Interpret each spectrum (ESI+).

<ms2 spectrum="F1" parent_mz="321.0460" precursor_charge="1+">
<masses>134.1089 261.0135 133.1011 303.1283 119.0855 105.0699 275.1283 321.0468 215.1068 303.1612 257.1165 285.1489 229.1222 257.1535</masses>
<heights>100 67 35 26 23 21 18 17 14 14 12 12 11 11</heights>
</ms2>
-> Tentative formulas, best first: C15H14ClN2O2S+, score 0.86. If right, neutral C15H13ClN2O2S, [M+H]+. If C15H14ClN2O2S+: main product ions: 261.0135 C14H10ClOS+, 119.0855 C9H11+, 105.0699 C8H9+. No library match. RT 5.7 min.

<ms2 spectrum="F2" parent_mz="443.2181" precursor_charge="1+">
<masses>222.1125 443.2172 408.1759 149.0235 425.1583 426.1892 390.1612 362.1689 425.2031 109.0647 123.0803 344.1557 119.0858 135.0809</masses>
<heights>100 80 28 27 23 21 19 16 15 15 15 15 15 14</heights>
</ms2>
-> Tentative composition C24H31N2O6+. The call may need more than this one scan. RT 5.6 min.
Annotated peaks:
- 109.0647 C7H9O+
- 119.0858 C9H11+
- 123.0803 C8H11O+
- 135.0809 C9H11O+
- 149.0235 C8H5O3+
- 222.1125 C12H16NO3+
- 443.2172 C24H31N2O6+ precursor

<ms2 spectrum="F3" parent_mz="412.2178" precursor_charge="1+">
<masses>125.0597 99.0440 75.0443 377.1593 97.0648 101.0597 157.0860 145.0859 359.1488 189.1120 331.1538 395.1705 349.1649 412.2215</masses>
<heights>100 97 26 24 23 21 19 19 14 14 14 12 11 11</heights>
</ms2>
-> Tentative formulas, best first: C17H34NO10+, score 0.54. If right, neutral C17H30O10, [M+NH4]+. If C17H34NO10+: fragment formulas: 189.1120 C9H17O4+, 157.0860 C8H13O3+, 145.0859 C7H13O3+, 125.0597 C7H9O2+, 101.0597 C5H9O2+, 99.0440 C5H7O2+, 97.0648 C6H9O+, 75.0443 C3H7O2+. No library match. RT 5.3 min.

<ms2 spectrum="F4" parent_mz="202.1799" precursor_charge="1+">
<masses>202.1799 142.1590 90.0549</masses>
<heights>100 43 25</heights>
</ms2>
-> Ion C11H24NO2+, likely [M+H]+ of C11H23NO2; structure open. Likely class: Carboxylic acids and derivatives. RT 5.3 min.
Annotated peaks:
- 90.0549 C3H8NO2+
- 142.1590 C9H20N+ (C2H4O2 lost)
- 202.1799 C11H24NO2+ precursor

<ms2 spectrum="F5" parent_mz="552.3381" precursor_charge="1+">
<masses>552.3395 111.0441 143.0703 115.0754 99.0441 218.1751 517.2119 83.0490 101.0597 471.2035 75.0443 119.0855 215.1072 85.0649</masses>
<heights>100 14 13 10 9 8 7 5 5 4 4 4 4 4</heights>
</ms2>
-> Tentative formulas, best first: C26H50NO11+, score 0.57. If C26H50NO11+: fragments: 218.1751 C11H24NO3+, 215.1072 C14H15O2+, 143.0703 C7H11O3+, 119.0855 C9H11+, 115.0754 C6H11O2+, 111.0441 C6H7O2+, 101.0597 C5H9O2+, 99.0441 C5H7O2+, 85.0649 C5H9O+, 83.0490 C5H7O+, 75.0443 C3H7O2+. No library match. RT 5.7 min.

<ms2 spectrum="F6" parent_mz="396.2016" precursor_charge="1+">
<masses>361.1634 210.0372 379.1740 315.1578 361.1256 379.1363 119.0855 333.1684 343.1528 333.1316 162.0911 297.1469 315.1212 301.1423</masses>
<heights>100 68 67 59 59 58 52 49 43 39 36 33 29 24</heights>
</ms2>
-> The ion is C20H30NO7+. RT 5.6 min.

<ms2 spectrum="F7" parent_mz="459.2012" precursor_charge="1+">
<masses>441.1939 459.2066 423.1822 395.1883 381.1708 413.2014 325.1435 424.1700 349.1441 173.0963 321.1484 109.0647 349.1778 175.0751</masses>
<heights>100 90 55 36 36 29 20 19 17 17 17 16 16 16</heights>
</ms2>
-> By mass alone: 109.0647 C7H9O+. No confident formula. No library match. RT 5.8 min.

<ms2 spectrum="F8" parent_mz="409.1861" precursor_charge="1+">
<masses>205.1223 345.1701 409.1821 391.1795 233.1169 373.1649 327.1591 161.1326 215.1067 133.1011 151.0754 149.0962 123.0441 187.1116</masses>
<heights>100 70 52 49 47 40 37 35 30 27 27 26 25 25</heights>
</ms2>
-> Losses from the precursor: 2 H2O to 373.1649, CH2O2 + H2O to 345.1701. By mass alone: 161.1326 C12H17+, 151.0754 C9H11O2+, 149.0962 C10H13O+, 133.1011 C10H13+, 123.0441 C7H7O2+. No confident formula. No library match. RT 5.4 min.

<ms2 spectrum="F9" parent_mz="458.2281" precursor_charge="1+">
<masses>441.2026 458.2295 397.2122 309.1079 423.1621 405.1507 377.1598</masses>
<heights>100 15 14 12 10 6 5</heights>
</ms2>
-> Tentative composition C24H32N3O6+. RT 5.8 min.
Annotated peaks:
- 309.1079 C14H17N2O6+
- 397.2122 C23H29N2O4+ (CH3NO2 lost)
- 441.2026 C24H29N2O6+ (NH3 lost)
- 458.2295 C24H32N3O6+ precursor

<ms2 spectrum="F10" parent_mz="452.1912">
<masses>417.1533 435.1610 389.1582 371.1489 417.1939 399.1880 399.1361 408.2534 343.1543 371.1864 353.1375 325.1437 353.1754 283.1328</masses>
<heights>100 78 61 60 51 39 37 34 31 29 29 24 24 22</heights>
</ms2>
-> Tentative composition C22H30NO9+. Another ion of the same compound would help confirm this. RT 5.6 min.
Annotated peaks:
- 283.1328 C18H19O3+
- 325.1437 C20H21O4+
- 343.1543 C20H23O5+
- 353.1375 C21H21O5+ (CH9NO4 lost)
- 371.1489 C21H23O6+ (CH7NO3 lost)
- 399.1880 C19H29NO8+•
- 417.1533 C22H25O8+ (H2O + NH3 lost)

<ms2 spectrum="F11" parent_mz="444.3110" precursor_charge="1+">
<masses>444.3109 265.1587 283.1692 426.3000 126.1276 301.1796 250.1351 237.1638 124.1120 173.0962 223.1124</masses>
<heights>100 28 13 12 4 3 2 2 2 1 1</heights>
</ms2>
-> Ion C27H42NO4+, likely [M+H]+ of C27H41NO4; structure open. RT 5.7 min.
Annotated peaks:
- 124.1120 C8H14N+
- 126.1276 C8H16N+
- 173.0962 C12H13O+
- 223.1124 C16H15O+
- 237.1638 C18H21+
- 283.1692 C19H23O2+
- 301.1796 C19H25O3+
- 426.3000 C27H40NO3+ (H2O lost)
- 444.3109 C27H42NO4+ precursor

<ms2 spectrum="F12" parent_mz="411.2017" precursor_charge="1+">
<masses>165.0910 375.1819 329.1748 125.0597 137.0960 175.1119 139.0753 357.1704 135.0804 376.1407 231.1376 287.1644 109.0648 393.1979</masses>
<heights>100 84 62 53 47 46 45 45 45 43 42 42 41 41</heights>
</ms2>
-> Losses from the precursor: 3 H2O to 357.1704, C6H12O6 to 231.1376. By mass alone: 165.0910 C10H13O2+, 139.0753 C8H11O2+, 137.0960 C9H13O+, 135.0804 C9H11O+, 125.0597 C7H9O2+, 109.0648 C7H9O+. No confident formula. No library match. RT 5.8 min.

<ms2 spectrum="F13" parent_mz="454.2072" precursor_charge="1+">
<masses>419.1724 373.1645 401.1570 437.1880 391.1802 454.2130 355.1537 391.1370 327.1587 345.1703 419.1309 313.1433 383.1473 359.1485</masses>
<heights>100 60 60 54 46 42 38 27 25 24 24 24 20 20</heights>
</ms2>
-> The ion is C22H32NO9+. A better scan would help confirm this. RT 5.6 min.

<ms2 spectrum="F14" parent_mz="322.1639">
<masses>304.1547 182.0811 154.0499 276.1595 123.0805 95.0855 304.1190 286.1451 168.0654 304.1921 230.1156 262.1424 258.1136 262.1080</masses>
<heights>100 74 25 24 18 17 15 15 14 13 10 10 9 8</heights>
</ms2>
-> Losses from the precursor: C2H4O2 to 262.1424. By mass alone: 168.0654 C8H10NO3+, 154.0499 C7H8NO3+, 123.0805 C8H11O+, 95.0855 C7H11+. No confident formula. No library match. RT 5.3 min.

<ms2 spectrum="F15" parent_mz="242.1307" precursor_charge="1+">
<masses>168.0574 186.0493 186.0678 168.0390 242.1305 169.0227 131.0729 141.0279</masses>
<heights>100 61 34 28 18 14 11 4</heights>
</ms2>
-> Tentatively threo-Dihydrobupropion, CC(NC(C)(C)C)C(O)c1cccc(Cl)c1 (C13H20ClNO, [M+H]+). RT 5.5 min.
Structure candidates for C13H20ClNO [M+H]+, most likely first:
- threo-Dihydrobupropion, CC(NC(C)(C)C)C(O)c1cccc(Cl)c1, p=69%
- not listed, p=31%
Annotated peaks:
- 168.0574 C9H11ClN+ (C4H10O lost)
- 186.0678 C9H13ClNO+ (C4H8 lost)
- 242.1305 C13H21ClNO+ precursor

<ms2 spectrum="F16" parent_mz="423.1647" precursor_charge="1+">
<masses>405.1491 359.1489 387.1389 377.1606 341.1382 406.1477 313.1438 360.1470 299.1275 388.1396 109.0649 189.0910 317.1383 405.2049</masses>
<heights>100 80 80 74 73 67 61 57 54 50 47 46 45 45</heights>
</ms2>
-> Ion C21H27O9+, likely [M+H]+ of C21H26O9; structure open. Likely class: Prenol lipids. RT 5.3 min.
Annotated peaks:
- 109.0649 C7H9O+
- 189.0910 C12H13O2+
- 299.1275 C18H19O4+
- 313.1438 C19H21O4+
- 317.1383 C18H21O5+
- 341.1382 C20H21O5+ (CH6O4 lost)
- 359.1489 C20H23O6+ (CH2O2 + H2O lost)

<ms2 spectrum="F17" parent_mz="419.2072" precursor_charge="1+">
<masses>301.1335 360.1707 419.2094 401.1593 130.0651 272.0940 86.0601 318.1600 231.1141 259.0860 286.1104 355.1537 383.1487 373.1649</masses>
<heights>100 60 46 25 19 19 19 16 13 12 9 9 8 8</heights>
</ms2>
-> Likely metal adduct ion. RT 5.6 min.

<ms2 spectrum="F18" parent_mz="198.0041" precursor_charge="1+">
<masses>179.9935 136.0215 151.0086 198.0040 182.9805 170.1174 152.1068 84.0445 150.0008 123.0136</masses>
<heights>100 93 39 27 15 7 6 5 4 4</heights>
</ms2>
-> Ion C8H8NOS2+, likely [M+H]+ of C8H7NOS2; structure open. RT 5.6 min.
Structure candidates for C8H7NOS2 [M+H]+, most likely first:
- 2-methylsulfinyl-1,3-benzothiazole, CS(=O)c1nc2ccccc2s1 (in silico), p=21%
- not listed, p=79%
Annotated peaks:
- 84.0445 C4H6NO+
- 136.0215 C7H6NS+ (CH2OS lost)
- 150.0008 C7H4NOS+ (CH4S lost)
- 151.0086 C7H5NOS+•
- 179.9935 C8H6NS2+ (H2O lost)
- 182.9805 C7H5NOS2+•
- 198.0040 C8H8NOS2+ precursor

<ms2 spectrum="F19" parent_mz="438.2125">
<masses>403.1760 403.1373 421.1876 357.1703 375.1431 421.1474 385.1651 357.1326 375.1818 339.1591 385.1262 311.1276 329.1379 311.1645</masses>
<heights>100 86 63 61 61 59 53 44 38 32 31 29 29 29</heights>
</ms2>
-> Ion C22H32NO8+, likely [M+NH4]+ of C22H28O8; structure open. RT 5.5 min.
Annotated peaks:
- 311.1276 C19H19O4+
- 311.1645 C20H23O3+
- 329.1379 C19H21O5+
- 339.1591 C21H23O4+ (CH9NO4 lost)
- 357.1326 C20H21O6+ (C2H11NO2 lost)
- 357.1703 C21H25O5+ (CH7NO3 lost)
- 375.1431 C20H23O7+ (C2H9NO lost)
- 385.1651 C22H25O6+ (2 H2O + NH3 lost)
- 403.1760 C22H27O7+ (H2O + NH3 lost)

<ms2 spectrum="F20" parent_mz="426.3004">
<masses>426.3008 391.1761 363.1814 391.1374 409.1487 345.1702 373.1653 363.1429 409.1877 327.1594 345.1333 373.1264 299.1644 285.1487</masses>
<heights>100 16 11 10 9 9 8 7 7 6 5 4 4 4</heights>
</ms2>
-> The ion is C27H40NO3+. Another ion of the same compound would help confirm this. RT 5.8 min.

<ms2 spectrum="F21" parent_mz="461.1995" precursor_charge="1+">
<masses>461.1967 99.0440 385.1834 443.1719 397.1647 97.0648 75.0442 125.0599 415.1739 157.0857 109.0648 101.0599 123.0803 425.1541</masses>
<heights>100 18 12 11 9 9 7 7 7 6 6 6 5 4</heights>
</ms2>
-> Ion C19H34NaO11+, likely [M+Na]+ of C19H34O11; structure open. Another ion of the same compound would help confirm this. RT 5.4 min.
Annotated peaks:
- 75.0442 C3H7O2+
- 97.0648 C6H9O+
- 99.0440 C5H7O2+
- 101.0599 C5H9O2+
- 109.0648 C7H9O+
- 123.0803 C8H11O+
- 125.0599 C7H9O2+
- 157.0857 C8H13O3+
- 385.1834 C17H30NaO8+ (C2H4O3 lost)
- 461.1967 C19H34NaO11+ precursor

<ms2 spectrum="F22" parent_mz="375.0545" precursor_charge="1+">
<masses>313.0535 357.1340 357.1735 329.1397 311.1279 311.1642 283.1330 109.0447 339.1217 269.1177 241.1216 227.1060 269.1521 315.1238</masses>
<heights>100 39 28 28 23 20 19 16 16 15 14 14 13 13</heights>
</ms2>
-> Tentative composition C18H13ClFN2O4+. Some main peaks are unassigned, so the spectrum may be mixed. RT 5.5 min.

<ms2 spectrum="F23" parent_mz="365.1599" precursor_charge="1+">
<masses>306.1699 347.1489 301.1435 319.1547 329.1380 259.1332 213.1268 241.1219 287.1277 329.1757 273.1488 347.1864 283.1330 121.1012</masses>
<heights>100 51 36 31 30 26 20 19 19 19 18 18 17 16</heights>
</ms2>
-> Losses from the precursor: H2O to 347.1489, 2 H2O to 329.1380, CH2O2 to 319.1547, CH2O2 + H2O to 301.1435. By mass alone: 121.1012 C9H13+. No confident formula. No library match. RT 5.7 min.

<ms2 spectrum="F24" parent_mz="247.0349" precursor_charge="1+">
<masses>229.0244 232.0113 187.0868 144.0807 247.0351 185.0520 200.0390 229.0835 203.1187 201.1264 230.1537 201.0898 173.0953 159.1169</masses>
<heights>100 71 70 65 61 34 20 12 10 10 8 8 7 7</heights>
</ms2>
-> Likely 6-(difluoromethoxy)-2-methylsulfinyl-1H-benzimidazole, CS(=O)c1nc2ccc(OC(F)F)cc2[nH]1 (C9H8F2N2O2S, [M+H]+). RT 5.4 min.
Structure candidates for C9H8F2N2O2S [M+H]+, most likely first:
- 6-(difluoromethoxy)-2-methylsulfinyl-1H-benzimidazole, CS(=O)c1nc2ccc(OC(F)F)cc2[nH]1, p=71%
- not listed, p=29%
Annotated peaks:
- 185.0520 C8H7F2N2O+ (CH2OS lost)
- 200.0390 C8H6F2N2O2+•
- 229.0244 C9H7F2N2OS+ (H2O lost)
- 232.0113 C8H6F2N2O2S+•
- 247.0351 C9H9F2N2O2S+ precursor

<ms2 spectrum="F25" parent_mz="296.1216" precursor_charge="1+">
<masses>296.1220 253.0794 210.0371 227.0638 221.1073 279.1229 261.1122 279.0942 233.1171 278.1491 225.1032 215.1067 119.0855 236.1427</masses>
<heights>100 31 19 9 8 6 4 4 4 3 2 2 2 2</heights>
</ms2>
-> Likely c1ccc2c(c1)N=C(N1CCNCC1)c1ccccc1S2 (C17H17N3S, [M+H]+). RT 5.7 min.
Structure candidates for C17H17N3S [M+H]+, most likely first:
- c1ccc2c(c1)N=C(N1CCNCC1)c1ccccc1S2, p=78%
- not listed, p=22%
Annotated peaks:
- 119.0855 C9H11+
- 210.0371 C13H8NS+ (C4H10N2 lost)
- 221.1073 C15H13N2+ (C2H5NS lost)
- 227.0638 C13H11N2S+ (C4H7N lost)
- 236.1427 C17H18N+ (N2S lost)
- 253.0794 C15H13N2S+ (C2H5N lost)
- 279.0942 C17H15N2S+ (NH3 lost)
- 296.1220 C17H18N3S+ precursor

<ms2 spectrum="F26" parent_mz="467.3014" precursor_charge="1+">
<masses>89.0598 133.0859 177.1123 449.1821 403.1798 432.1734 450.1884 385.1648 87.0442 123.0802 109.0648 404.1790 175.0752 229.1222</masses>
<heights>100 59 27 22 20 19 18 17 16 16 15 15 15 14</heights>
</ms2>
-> By mass alone: 133.0859 C6H13O3+, 123.0802 C8H11O+, 109.0648 C7H9O+, 89.0598 C4H9O2+, 87.0442 C4H7O2+. Commonly read as 133.0859 (polyethylene glycol unit), 89.0598 (polyethylene glycol unit), though other structures fit. Tentative formulas, best first: C26H43O7+, score 0.22. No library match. RT 5.4 min.

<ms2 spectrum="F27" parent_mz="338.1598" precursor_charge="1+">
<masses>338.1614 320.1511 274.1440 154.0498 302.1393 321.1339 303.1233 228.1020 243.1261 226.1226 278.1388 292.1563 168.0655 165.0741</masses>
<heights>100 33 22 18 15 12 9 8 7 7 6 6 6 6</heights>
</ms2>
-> Ion C17H24NO6+, likely [M+H]+ of C17H23NO6; structure open. RT 5.4 min.
Annotated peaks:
- 154.0498 C7H8NO3+
- 168.0655 C8H10NO3+
- 226.1226 C15H16NO+
- 228.1020 C14H14NO2+
- 243.1261 C15H17NO2+•
- 274.1440 C16H20NO3+ (CH2O2 + H2O lost)
- 278.1388 C15H20NO4+ (C2H4O2 lost)
- 302.1393 C17H20NO4+ (2 H2O lost)
- 303.1233 C17H19O5+ (H2O + NH3 lost)
- 321.1339 C17H21O6+ (NH3 lost)
- 338.1614 C17H24NO6+ precursor

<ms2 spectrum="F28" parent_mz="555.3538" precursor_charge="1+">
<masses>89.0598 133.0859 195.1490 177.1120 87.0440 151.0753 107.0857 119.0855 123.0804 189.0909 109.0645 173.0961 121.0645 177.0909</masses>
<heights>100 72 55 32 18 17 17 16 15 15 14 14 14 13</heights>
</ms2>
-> Tentative composition C30H51O9+. RT 5.7 min.
Annotated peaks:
- 87.0440 C4H7O2+
- 89.0598 C4H9O2+
- 107.0857 C8H11+
- 109.0645 C7H9O+
- 119.0855 C9H11+
- 121.0645 C8H9O+
- 123.0804 C8H11O+
- 133.0859 C6H13O3+
- 151.0753 C9H11O2+
- 173.0961 C12H13O+
- 177.0909 C11H13O2+
- 177.1120 C8H17O4+
- 189.0909 C12H13O2+

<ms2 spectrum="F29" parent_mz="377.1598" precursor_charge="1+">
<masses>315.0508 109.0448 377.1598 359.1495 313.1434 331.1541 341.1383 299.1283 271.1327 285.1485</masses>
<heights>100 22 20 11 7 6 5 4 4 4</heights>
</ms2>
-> Ion C20H25O7+, likely [M+H]+ of C20H24O7; structure open. Some main peaks are unassigned, so the spectrum may be mixed. RT 5.5 min.

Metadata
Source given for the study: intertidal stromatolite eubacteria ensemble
Mass spectrometer: Q Exactive
Study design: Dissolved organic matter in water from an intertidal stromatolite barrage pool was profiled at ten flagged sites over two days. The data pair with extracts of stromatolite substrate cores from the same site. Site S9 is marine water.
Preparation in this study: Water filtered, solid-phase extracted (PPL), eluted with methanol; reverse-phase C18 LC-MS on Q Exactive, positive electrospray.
Sample: material: pool water (dissolved organic matter); method: C18 reverse phase, positive ESI, Q Exactive; setting: stromatolite barrage pool; site: S1
Study: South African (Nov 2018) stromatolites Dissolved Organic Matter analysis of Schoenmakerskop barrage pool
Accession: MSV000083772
